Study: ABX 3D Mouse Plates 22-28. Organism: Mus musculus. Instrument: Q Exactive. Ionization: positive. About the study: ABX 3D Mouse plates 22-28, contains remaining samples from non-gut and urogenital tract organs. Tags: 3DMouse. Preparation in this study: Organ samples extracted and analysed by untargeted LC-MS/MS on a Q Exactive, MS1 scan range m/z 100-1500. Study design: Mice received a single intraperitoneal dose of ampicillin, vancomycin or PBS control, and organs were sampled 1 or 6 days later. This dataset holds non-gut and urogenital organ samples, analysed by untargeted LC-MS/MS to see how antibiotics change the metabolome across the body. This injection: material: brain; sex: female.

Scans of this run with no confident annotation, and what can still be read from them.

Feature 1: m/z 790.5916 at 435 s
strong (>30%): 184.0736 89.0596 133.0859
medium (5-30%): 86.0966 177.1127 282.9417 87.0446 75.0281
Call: By mass alone: 133.0859 C6H13O3+, 89.0596 C4H9O2+, 87.0446 C4H7O2+, 86.0966 C5H12N+.

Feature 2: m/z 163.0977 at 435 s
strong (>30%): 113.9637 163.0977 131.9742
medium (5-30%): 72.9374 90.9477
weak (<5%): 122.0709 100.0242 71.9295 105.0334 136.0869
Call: Ion formula probably C8H11N4+. This spectrum alone may not be enough to confirm it. Much of the strong signal is not assigned to this ion.

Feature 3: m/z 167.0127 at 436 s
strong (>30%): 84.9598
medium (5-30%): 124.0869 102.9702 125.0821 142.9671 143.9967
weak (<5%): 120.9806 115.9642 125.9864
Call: Reads as inorganic or metal-containing ion. Estimated probability 0.80.

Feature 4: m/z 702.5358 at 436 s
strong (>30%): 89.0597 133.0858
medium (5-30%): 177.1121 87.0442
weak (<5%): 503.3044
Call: Ion formula probably C35H76NO12+. Estimated probability 0.58.
Structure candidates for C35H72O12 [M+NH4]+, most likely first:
- CCCCCCCCCCCCCOCCOCCOCCOCCOCCOCCOCCOCCOCCOCCOCCO 41%
- none of these 59%
Peak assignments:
- 503.3044 = C22H47O12+
- 177.1121 = C8H17O4+
- 133.0858 = C6H13O3+
- 89.0597 = C4H9O2+
- 87.0442 = C4H7O2+

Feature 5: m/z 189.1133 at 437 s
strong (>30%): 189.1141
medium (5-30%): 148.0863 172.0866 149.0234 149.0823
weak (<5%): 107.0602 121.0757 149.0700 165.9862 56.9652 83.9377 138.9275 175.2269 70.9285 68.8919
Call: Ion formula C10H13N4+; adduct and structure open. This scan alone may not settle the call. Estimated probability 0.91.
Peak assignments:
- 189.1141 = precursor
- 172.0866 = C10H10N3+ (loss of NH3)
- 149.0823 = C7H9N4+ (loss of C3H4)
- 148.0863 = C8H10N3+ (loss of C2H3N)
- 121.0757 = C7H9N2+ (loss of C3H4N2)
- 107.0602 = C6H7N2+ (loss of C4H6N2)

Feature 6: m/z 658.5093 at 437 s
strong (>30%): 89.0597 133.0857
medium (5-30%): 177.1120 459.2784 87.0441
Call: Likely formula C33H68O11 ([M+NH4]+, ion C33H72NO11+). Likely class: Organooxygen compounds. Estimated probability 0.78.
Structure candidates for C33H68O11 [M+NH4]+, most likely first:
- C13-Alcohol-10-ethoxylate, CCCCCCCCCCCCCOCCOCCOCCOCCOCCOCCOCCOCCOCCOCCO 23%
- CCCCCCCCCCCC(C)OCCOCCOCCOCCOCCOCCOCCOCCOCCOCCO 20%
- CC(C)CCCCCCCCCCOCCOCCOCCOCCOCCOCCOCCOCCOCCOCCO 5%
- none of these 52%
Peak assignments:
- 459.2784 = C20H43O11+
- 177.1120 = C8H17O4+
- 133.0857 = C6H13O3+
- 89.0597 = C4H9O2+
- 87.0441 = C4H7O2+

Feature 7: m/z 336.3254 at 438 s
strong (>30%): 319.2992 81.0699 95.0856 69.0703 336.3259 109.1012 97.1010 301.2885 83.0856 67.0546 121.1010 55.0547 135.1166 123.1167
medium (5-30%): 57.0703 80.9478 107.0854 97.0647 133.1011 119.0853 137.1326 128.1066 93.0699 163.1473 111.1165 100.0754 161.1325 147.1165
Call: A weak lead: FA 22:2 amide, C22H41NO, [M+H]+. Estimated probability 0.61.
Peak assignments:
- 336.3259 = precursor
- 319.2992 = C22H39O+ (loss of NH3)
- 301.2885 = C22H37+ (loss of H2O + NH3)
- 163.1473 = C12H19+
- 161.1325 = C12H17+
- 147.1165 = C11H15+
- 137.1326 = C10H17+
- 135.1166 = C10H15+
- 133.1011 = C10H13+
- 128.1066 = C7H14NO+
- 123.1167 = C9H15+
- 121.1010 = C9H13+
- 119.0853 = C9H11+
- 111.1165 = C8H15+
- 109.1012 = C8H13+
- 107.0854 = C8H11+
- 100.0754 = C5H10NO+
- 97.1010 = C7H13+
- 97.0647 = C6H9O+
- 95.0856 = C7H11+
- 93.0699 = C7H9+
- 83.0856 = C6H11+
- 81.0699 = C6H9+
- 69.0703 = C5H9+
- 67.0546 = C5H7+
- 57.0703 = C4H9+
- 55.0547 = C4H7+

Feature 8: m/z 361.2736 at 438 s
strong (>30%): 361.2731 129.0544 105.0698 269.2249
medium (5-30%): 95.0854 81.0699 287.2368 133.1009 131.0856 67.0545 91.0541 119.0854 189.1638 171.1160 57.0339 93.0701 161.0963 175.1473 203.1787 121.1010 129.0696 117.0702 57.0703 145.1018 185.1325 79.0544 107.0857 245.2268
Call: Probably MG 20:4, C23H38O4, as [M+H-H2O]+. Estimated probability 0.70.
Peak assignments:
- 361.2731 = precursor
- 287.2368 = C20H31O+ (loss of C3H6O2)
- 245.2268 = C18H29+
- 203.1787 = C15H23+
- 189.1638 = C14H21+
- 185.1325 = C14H17+
- 175.1473 = C13H19+
- 171.1160 = C13H15+
- 161.0963 = C11H13O+
- 145.1018 = C11H13+
- 133.1009 = C10H13+
- 131.0856 = C10H11+
- 129.0696 = C10H9+
- 129.0544 = C6H9O3+
- 121.1010 = C9H13+
- 119.0854 = C9H11+
- 117.0702 = C9H9+
- 107.0857 = C8H11+
- 105.0698 = C8H9+
- 95.0854 = C7H11+
- 93.0701 = C7H9+
- 91.0541 = C7H7+
- 81.0699 = C6H9+
- 79.0544 = C6H7+
- 67.0545 = C5H7+
- 57.0703 = C4H9+
- 57.0339 = C3H5O+

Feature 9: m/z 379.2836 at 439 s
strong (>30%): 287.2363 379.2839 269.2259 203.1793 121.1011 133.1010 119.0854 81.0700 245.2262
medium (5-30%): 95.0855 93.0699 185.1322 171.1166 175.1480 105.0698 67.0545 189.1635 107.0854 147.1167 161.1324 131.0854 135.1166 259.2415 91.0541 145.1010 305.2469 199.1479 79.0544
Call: Likely formula C23H38O4 ([M+H]+, ion C23H39O4+). Likely class: Glycerolipids. Estimated probability 0.99.
Peak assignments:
- 379.2839 = precursor
- 305.2469 = C20H33O2+ (loss of C3H6O2)
- 287.2363 = C20H31O+ (loss of C3H8O3)
- 269.2259 = C20H29+
- 259.2415 = C19H31+
- 245.2262 = C18H29+
- 203.1793 = C15H23+
- 199.1479 = C15H19+
- 189.1635 = C14H21+
- 185.1322 = C14H17+
- 175.1480 = C13H19+
- 171.1166 = C13H15+
- 161.1324 = C12H17+
- 147.1167 = C11H15+
- 145.1010 = C11H13+
- 135.1166 = C10H15+
- 133.1010 = C10H13+
- 131.0854 = C10H11+
- 121.1011 = C9H13+
- 119.0854 = C9H11+
- 107.0854 = C8H11+
- 105.0698 = C8H9+
- 95.0855 = C7H11+
- 93.0699 = C7H9+
- 91.0541 = C7H7+
- 81.0700 = C6H9+
- 79.0544 = C6H7+
- 67.0545 = C5H7+

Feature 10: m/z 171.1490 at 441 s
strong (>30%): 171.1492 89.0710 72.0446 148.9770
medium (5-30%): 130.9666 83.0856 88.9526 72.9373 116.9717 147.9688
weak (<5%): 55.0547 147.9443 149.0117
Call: [M+H]+ of C9H18N2O; best candidate, uncertain: 3-Cyclohexyl-1,1-dimethylurea, CN(C)C(=O)NC1CCCCC1. Estimated probability 0.58.
Structure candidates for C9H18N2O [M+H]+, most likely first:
- 3-Cyclohexyl-1,1-dimethylurea, CN(C)C(=O)NC1CCCCC1 58%
- none of these 42%
Peak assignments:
- 171.1492 = precursor
- 89.0710 = C3H9N2O+ (loss of C6H10)
- 83.0856 = C6H11+ (loss of C3H8N2O)
- 72.0446 = C3H6NO+ (loss of C6H13N)
- 55.0547 = C4H7+

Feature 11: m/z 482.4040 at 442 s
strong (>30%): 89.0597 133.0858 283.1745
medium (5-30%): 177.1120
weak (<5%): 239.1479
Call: Likely formula C25H52O7 ([M+NH4]+, ion C25H56NO7+). Likely class: Organooxygen compounds. Estimated probability 0.89.
Structure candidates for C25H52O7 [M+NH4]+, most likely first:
- CCCCCCCCCCCCCOCCOCCOCCOCCOCCOCCO 27%
- CCCCCCCCCCCC(C)OCCOCCOCCOCCOCCOCCO (in silico) 8%
- none of these 65%
Peak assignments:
- 283.1745 = C12H27O7+
- 239.1479 = C10H23O6+

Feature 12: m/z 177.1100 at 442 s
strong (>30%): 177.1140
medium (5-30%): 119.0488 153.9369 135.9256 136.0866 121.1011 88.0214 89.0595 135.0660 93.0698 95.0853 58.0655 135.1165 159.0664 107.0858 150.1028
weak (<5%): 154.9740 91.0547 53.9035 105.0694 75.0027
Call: By mass alone: 89.0595 C4H9O2+, 58.0655 C3H8N+.

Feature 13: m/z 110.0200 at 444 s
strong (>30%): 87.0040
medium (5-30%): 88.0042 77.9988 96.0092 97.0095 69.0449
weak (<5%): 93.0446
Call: Reads as magnesium adduct ion (MgC2H4N3O+). This scan alone may not settle the call. Estimated probability 0.89.

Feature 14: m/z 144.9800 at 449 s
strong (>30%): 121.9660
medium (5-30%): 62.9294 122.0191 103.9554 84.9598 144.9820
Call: Reads as inorganic or metal-containing ion. Estimated probability 0.80.

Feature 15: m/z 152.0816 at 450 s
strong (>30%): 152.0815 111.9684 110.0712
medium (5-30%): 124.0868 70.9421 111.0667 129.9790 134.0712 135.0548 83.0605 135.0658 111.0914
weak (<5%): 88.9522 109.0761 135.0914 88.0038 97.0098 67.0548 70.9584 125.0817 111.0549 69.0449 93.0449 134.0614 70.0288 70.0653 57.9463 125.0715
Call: Ion formula probably C7H10N3O+.

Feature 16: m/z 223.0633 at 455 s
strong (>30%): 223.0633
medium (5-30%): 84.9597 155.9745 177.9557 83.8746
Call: Reads as inorganic or metal-containing ion. This scan alone may not settle the call. Estimated probability 0.78.

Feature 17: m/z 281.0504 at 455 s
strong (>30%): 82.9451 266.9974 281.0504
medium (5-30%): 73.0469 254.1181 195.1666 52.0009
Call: Reads as siloxane background ion. This scan alone may not settle the call. Estimated probability 0.93.

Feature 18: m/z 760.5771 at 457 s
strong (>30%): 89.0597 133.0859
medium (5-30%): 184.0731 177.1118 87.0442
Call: Tentatively CCCCCCCCCCCCCCOCCOCCOCCOCCOCCOCCOCCOCCOCCOCCOCCOCCO or a related isomer (C38H78O13, [M+NH4]+). Likely class: Organooxygen compounds. Estimated probability 0.65.
Structure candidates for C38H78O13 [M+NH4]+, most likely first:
- CCCCCCCCCCCCCCOCCOCCOCCOCCOCCOCCOCCOCCOCCOCCOCCOCCO 65%
- none of these 35%
Peak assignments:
- 184.0731 = C9H12O4+•
- 177.1118 = C8H17O4+
- 133.0859 = C6H13O3+
- 89.0597 = C4H9O2+
- 87.0442 = C4H7O2+

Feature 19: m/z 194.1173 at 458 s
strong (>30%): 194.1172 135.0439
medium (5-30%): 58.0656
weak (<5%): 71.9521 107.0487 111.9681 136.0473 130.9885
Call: Likely formula C11H16NO2 ([M]+, ion C11H16NO2+). This scan alone may not settle the call. Estimated probability 0.76.
Structure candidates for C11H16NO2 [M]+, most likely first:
- (4-carboxyphenyl)methyl-trimethylazanium, C[N+](C)(C)Cc1ccc(C(=O)O)cc1 43%
- (3-carboxyphenyl)methyl-trimethylazanium, C[N+](C)(C)Cc1cccc(C(=O)O)c1 3%
- none of these 54%
Peak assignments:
- 194.1172 = precursor
- 135.0439 = C8H7O2+ (loss of C3H9N)
- 107.0487 = C7H7O+ (loss of C4H9NO)
- 58.0656 = C3H8N+
